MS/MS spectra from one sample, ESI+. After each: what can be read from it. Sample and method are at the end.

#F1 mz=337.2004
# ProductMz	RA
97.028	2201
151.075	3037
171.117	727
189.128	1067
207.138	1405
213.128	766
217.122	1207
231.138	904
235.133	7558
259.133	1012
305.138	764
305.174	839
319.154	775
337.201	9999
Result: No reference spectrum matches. No formula scored well. By mass alone: 171.117 C13H15+, 97.028 C5H5O2+. Observed at 7.9 min.

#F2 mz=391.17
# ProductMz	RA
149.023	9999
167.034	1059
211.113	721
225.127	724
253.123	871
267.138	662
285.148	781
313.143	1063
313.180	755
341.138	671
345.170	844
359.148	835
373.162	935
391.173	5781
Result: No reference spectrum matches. No formula scored well. Observed at 7.9 min.

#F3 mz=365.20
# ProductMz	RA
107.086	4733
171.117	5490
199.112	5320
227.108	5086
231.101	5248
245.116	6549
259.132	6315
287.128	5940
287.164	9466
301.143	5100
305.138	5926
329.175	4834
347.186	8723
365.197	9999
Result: Reads as calcium adduct ion (CaC16H36NO3Cl+). (p = 0.71). Observed at 8.0 min.

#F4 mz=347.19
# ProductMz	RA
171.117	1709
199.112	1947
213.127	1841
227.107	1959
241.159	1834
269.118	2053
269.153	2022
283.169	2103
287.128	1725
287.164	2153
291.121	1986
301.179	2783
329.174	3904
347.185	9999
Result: Reads as calcium adduct ion (CaC16H34NO2Cl+). (p = 0.62). Observed at 8.0 min.

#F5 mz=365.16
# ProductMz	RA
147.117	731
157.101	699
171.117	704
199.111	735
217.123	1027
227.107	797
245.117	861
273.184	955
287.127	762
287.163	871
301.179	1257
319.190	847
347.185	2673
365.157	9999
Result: Reads as calcium adduct ion (CaC14H28N3O4Na+). (p = 0.68). Observed at 8.0 min.

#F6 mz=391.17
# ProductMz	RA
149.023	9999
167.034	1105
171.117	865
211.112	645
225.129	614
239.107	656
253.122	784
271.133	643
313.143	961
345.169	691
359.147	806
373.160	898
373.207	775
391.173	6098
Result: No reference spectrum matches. No formula scored well. By mass alone: 171.117 C13H15+. Observed at 8.1 min.

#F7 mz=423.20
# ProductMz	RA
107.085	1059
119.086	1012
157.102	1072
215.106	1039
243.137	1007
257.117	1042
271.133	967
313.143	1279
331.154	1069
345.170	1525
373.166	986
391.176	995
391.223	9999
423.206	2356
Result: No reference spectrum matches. No formula scored well. By mass alone: 119.086 C9H11+, 107.085 C8H11+. Observed at 8.2 min.

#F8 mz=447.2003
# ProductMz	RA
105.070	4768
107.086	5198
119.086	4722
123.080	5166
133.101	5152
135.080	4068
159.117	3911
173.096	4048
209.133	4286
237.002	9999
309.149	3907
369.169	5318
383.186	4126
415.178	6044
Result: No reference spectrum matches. No formula scored well. By mass alone: 159.117 C12H15+, 135.080 C9H11O+, 133.101 C10H13+, 123.080 C8H11O+, 119.086 C9H11+, 107.086 C8H11+, 105.070 C8H9+. Observed at 8.3 min.

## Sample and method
Source given for the study: environmental samples
Acquired on: Q Exactive
Latitude and longitude as deposited: 34.85 N, 121.42 W
Method: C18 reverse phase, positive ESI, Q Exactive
Material: seawater dissolved organic matter
Extract: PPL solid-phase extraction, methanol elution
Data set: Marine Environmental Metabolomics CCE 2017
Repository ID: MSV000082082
